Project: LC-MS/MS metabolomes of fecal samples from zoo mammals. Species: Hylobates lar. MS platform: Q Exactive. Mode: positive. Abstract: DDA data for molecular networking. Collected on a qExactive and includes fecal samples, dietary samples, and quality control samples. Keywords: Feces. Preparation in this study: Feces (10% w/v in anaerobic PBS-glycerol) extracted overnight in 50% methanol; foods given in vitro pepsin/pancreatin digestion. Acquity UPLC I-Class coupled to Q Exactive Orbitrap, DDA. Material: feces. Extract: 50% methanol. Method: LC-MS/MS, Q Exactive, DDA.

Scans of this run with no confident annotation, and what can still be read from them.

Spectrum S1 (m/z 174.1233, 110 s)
57.0451 [10] = C2H5N2+ loss of C5H11NO2,
82.0652 [10] = C5H8N+ loss of C2H8N2O2,
87.0439 [11] = C4H7O2+ loss of C3H9N3,
100.0756 [51] = C5H10NO+ loss of C2H6N2O,
104.0706 [11] = C4H10NO2+ loss of C3H6N2,
133.0345 [18],
149.9406 [9],
151.9375 [15],
156.0506 [12],
174.1245 [100] = precursor
Which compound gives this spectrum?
Ion C7H16N3O2+, likely [M+H]+ of C7H15N3O2; structure open. Confidence 0.82.
Ranked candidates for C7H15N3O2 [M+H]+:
CN=C(NC)NCCCC(=O)O (in silico), p=0.22
something else, p=0.78

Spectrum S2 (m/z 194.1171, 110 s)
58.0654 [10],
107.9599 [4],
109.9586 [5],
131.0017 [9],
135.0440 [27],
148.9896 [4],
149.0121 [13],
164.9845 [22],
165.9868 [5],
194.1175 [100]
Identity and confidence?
Tentative composition C11H16NO2+.

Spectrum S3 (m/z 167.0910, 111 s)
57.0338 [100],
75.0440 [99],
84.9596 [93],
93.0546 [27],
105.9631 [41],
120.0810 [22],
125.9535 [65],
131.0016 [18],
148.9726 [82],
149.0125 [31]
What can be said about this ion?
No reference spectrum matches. No formula scored well. Small ions: 93.0546 C3H9O3+, 75.0440 C3H7O2+.

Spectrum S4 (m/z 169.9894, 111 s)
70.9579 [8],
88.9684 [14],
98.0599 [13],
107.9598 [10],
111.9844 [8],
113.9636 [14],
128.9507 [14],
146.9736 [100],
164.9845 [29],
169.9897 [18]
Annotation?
Reads as inorganic or metal-containing ion. Confidence 0.80.

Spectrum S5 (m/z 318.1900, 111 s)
112.0756 [6],
121.0648 [67] = C8H9O+ loss of C7H19NO5,
138.0913 [100],
187.0083 [6],
219.0530 [5],
243.0340 [41],
244.0357 [16],
261.9814 [8],
272.0212 [12],
290.0317 [11]
Best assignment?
Tentative composition C15H28NO6+. This spectrum alone may not be enough to confirm it. Confidence 0.69.

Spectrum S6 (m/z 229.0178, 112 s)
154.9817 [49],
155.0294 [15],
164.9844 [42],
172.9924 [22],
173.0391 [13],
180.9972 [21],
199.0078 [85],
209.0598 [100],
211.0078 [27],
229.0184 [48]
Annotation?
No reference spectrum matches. No formula scored well. Losses from the precursor: H2O to 211.0078, CH2O to 199.0078.

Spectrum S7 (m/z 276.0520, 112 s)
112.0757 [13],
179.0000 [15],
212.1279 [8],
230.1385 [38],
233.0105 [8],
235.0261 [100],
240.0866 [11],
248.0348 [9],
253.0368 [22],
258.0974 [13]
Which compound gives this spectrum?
Reads as iron adduct ion (FeC9H18NO5+). Confidence 0.74.

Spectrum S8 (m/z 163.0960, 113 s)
57.0338 [67] = C3H5O+ loss of C4H10O3,
59.0494 [24] = C3H7O+ loss of C4H8O3,
71.0492 [79] = C4H7O+ loss of C3H8O3,
75.0440 [53] = C3H7O2+ loss of C4H8O2,
87.0440 [20] = C4H7O2+ loss of C3H8O2,
89.0596 [100] = C4H9O2+ loss of C3H6O2,
105.0334 [77],
121.9578 [43],
131.0702 [33] = C6H11O3+ loss of CH4O,
145.0075 [24]
What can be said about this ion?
Ion C7H15O4+, likely [M+H]+ of C7H14O4; structure open. Confidence 0.81.

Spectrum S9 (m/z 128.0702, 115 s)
55.0546 [6] = C4H7+ loss of C2H3NO2,
56.9651 [9],
75.0096 [8],
81.0698 [5],
82.0651 [100] = C5H8N+ loss of CH2O2,
84.0150 [63],
93.0202 [59],
98.0600 [9] = C5H8NO+ loss of CH2O,
100.0756 [23] = C5H10NO+ loss of CO,
128.0705 [43] = precursor
Which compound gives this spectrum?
Tentative composition C6H10NO2+. May be an in-source fragment. Confidence 0.89.

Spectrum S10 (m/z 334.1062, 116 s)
176.0498 [8],
214.0652 [27] = C8H12N3O2S+ loss of C4H8O4,
242.0603 [6],
260.0706 [100] = C9H14N3O4S+ loss of C3H6O2,
278.0811 [30] = C9H16N3O5S+ loss of C3H4O,
286.0860 [7] = C11H16N3O4S+ loss of CH4O2,
334.1051 [12] = precursor
Annotation?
Tentative composition C12H20N3O6S+. This scan alone may not settle the call. Confidence 0.63.

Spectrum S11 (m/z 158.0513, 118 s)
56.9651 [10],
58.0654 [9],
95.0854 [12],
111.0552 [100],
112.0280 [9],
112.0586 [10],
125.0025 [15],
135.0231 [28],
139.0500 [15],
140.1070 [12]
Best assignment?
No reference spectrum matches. No formula scored well. Small ions: 111.0552 C5H7N2O+.

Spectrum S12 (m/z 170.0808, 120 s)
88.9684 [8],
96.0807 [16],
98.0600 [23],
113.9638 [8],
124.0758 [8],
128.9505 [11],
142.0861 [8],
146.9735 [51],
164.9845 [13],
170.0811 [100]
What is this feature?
Ion formula C8H12NO3+; adduct and structure open. Another ion of the same compound would help confirm this.

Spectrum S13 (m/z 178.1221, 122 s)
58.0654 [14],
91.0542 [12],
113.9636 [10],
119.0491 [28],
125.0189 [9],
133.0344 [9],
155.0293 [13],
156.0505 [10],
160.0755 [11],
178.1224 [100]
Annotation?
Tentative composition C11H16NO+.

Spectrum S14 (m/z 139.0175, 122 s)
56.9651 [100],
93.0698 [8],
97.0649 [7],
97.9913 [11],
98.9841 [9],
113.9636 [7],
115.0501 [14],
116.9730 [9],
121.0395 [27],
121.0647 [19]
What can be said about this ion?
Reads as calcium adduct ion (CaC4H7N2O+). Confidence 0.92.

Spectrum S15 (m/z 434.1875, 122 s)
72.0808 [11] = C4H10N+,
169.0971 [45] = C8H13N2O2+,
201.0690 [27],
235.0565 [9],
257.1967 [9] = C12H25N4O2+ loss of C5H7NO2S2,
306.1304 [12] = C12H24N3O2S2+ loss of C5H8N2O2,
323.1564 [27] = C12H27N4O2S2+ loss of C5H5NO2,
392.1782 [11] = C15H30N5O3S2+ loss of C2H2O,
416.1779 [15] = C17H30N5O3S2+ loss of H2O,
434.1882 [100] = precursor
Annotation?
Ion C17H32N5O4S2+, likely [M+H]+ of C17H31N5O4S2; structure open. This scan alone may not settle the call. Confidence 0.81.

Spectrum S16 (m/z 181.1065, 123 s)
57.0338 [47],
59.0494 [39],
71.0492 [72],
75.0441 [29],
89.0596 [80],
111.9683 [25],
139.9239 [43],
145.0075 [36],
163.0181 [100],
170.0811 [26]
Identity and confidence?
Tentative composition C7H17O5+. This scan alone may not settle the call. Some main peaks are unassigned, so the spectrum may be mixed.

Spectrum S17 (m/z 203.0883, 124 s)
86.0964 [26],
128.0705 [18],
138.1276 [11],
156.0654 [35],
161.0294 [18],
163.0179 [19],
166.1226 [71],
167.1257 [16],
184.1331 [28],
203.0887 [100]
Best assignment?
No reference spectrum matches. No formula scored well. Small ions: 156.0654 C7H10NO3+, 128.0705 C6H10NO2+.

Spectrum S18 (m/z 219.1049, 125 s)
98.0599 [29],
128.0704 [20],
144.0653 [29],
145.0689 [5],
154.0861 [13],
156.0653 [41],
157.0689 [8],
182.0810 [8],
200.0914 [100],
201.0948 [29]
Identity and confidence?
Ion C9H16NO5+, likely [M+H]+ of C9H15NO5; structure open. What was isolated is the M+1 isotope of that ion. Confidence 0.82.

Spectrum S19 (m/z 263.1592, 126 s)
98.0600 [16] = C5H8NO+ loss of C6H15NO4,
143.0578 [23],
144.0660 [22] = C6H10NO3+ loss of C5H13NO2,
156.0654 [17],
189.0067 [10],
198.1126 [16] = C10H16NO3+ loss of CH7NO2,
200.0915 [100] = C9H14NO4+ loss of C2H9NO,
216.1226 [40] = C10H18NO4+ loss of CH5NO,
218.1021 [94] = C9H16NO5+ loss of C2H7N,
244.1183 [13]
What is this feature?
Tentative composition C11H23N2O5+. Another ion of the same compound would help confirm this. Confidence 0.53.

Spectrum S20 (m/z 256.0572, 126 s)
74.0237 [8] = C2H4NO2+ loss of C7H11KO3,
83.0854 [8] = C6H11+ loss of C3H4KNO5,
102.0549 [19] = C4H8NO2+ loss of C5H7KO3,
133.0319 [8],
137.0597 [100] = C8H9O2+ loss of CH6KNO3,
138.0551 [9] = C7H8NO2+ loss of C2H7KO3,
210.0759 [14],
238.0707 [8],
238.1073 [51],
256.0579 [25] = precursor
Which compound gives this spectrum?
Ion C9H15KNO5+, likely [M+K]+ of C9H15NO5; structure open. Another ion of the same compound would help confirm this. Confidence 0.78.

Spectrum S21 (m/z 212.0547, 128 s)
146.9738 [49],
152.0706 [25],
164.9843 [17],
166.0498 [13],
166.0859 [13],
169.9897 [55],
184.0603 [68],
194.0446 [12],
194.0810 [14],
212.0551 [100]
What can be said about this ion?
Tentative composition C9H10NO5+. This spectrum alone may not be enough to confirm it.

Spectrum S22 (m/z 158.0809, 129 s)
56.9651 [3],
58.0654 [5] = C3H8N+ loss of C4H4O3,
98.0600 [12] = C5H8NO+ loss of C2H4O2,
106.9918 [2],
112.0280 [3],
112.0756 [15] = C6H10NO+ loss of CH2O2,
125.0025 [4],
135.0231 [7],
140.0704 [10] = C7H10NO2+ loss of H2O,
158.0812 [100] = precursor
What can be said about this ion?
Ion C7H12NO3+, likely [M+H]+ of C7H11NO3; structure open. Confidence 0.88.

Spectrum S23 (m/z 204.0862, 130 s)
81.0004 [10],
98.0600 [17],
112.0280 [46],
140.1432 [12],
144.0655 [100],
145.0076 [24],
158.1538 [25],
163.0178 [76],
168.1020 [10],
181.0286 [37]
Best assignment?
Ion C8H14NO5+, likely [M+H]+ of C8H13NO5; structure open. Some main peaks are unassigned, so the spectrum may be mixed.

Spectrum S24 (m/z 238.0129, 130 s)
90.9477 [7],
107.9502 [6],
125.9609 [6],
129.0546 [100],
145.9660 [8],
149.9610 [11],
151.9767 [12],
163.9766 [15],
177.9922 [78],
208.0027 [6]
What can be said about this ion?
Reads as inorganic or metal-containing ion. Confidence 0.80.

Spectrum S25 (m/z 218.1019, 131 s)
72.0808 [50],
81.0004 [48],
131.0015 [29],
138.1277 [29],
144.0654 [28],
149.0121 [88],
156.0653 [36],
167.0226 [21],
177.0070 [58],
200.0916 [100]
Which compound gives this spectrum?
Ion C9H16NO5+, likely [M+H]+ of C9H15NO5; structure open.

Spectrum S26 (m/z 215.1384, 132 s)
72.0808 [100] = C4H10N+ loss of C6H9NO3,
128.0707 [7] = C6H10NO2+ loss of C4H9NO,
131.0018 [9],
144.0654 [8] = C6H10NO3+ loss of C4H9N,
149.0122 [36],
151.9375 [12],
177.0072 [26],
179.0490 [7],
198.0758 [8],
200.0919 [6]
Best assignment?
Ion C10H19N2O3+, likely [M+H]+ of C10H18N2O3; structure open. Confidence 0.80.

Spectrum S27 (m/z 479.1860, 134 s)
126.0549 [22] = C6H8NO2+,
138.0549 [100] = C7H8NO2+,
144.0655 [19] = C6H10NO3+,
168.0655 [43] = C8H10NO3+,
186.0761 [30] = C8H12NO4+,
204.0865 [27] = C8H14NO5+
Best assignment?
Likely (NAG)(NAM)-None, CC(=O)NC1C(OC2C(CO)OC(O)C(NC(C)=O)C2OC(C)C(=O)O)OC(CO)C(O)C1O or a close isomer (C19H32N2O13, [M+H-H2O]+). Likely class: Organooxygen compounds. Confidence 0.82.
Ranked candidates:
(NAG)(NAM)-None, CC(=O)NC1C(OC2C(CO)OC(O)C(NC(C)=O)C2OC(C)C(=O)O)OC(CO)C(O)C1O as [M+H-H2O]+, p=0.48
(NAG)(anNAM)-None, CC(=O)NC1C(OC2C3COC(O3)C(NC(C)=O)C2OC(C)C(=O)O)OC(CO)C(O)C1O as [M+H]+, p=0.07
beta-MurNAc-(1->4)-GlcpNAc, CC(=O)NC1C(O)OC(CO)C(OC2OC(CO)C(O)C(OC(C)C(=O)O)C2NC(C)=O)C1O as [M+H-H2O]+, p=0.07
CC(=O)NC1C(OC(=O)C(C)OC2C(O)C(CO)OC(O)C2NC(C)=O)OC(CO)C(O)C1O as [M+H-H2O]+, p=0.03
something else, p=0.35

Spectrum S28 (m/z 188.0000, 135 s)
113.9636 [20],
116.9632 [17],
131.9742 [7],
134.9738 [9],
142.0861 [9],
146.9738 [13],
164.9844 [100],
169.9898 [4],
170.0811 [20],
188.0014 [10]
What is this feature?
Reads as inorganic or metal-containing ion. Confidence 0.80.

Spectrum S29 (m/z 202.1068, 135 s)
128.0705 [12] = C6H10NO2+ loss of C3H6O2,
138.1277 [4],
140.0705 [15] = C7H10NO2+ loss of C2H6O2,
142.0863 [11] = C7H12NO2+ loss of C2H4O2,
156.1019 [13] = C8H14NO2+ loss of CH2O2,
156.1379 [6],
161.0294 [20],
166.0866 [4] = C9H12NO2+ loss of 2 H2O,
184.0968 [20] = C9H14NO3+ loss of H2O,
202.1074 [100] = precursor
What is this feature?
Tentative composition C9H16NO4+. Confidence 0.76.

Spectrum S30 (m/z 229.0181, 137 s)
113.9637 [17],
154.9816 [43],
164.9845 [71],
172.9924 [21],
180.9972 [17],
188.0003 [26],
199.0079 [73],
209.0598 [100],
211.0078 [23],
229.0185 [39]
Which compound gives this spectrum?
Reads as iron adduct ion (FeC5H17O4S+). This scan alone may not settle the call. Confidence 0.87.

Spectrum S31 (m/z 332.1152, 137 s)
87.0263 [6] = C4H7S+,
133.0317 [100] = C5H9O2S+ loss of C9H13NO4,
200.0915 [14] = C9H14NO4+ loss of C5H8O2S,
332.1154 [34] = precursor
Annotation?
Tentative composition C14H22NO6S+. Another ion of the same compound would help confirm this. Confidence 0.61.

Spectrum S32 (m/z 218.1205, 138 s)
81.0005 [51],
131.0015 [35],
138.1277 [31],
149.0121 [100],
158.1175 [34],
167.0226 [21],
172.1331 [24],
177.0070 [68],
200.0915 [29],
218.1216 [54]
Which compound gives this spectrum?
Tentative composition C10H20NO2S+. Some main peaks are unassigned, so the spectrum may be mixed.

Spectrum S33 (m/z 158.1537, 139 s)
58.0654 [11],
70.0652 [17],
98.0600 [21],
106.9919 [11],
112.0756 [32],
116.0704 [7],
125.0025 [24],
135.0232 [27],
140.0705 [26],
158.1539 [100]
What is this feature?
Tentative composition C9H20NO+. May be an in-source fragment.

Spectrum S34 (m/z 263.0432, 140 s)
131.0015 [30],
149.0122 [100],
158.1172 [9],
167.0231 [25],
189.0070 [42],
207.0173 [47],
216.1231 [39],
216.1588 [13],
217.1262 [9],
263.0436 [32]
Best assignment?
Reads as metal adduct ion. Confidence 0.53.
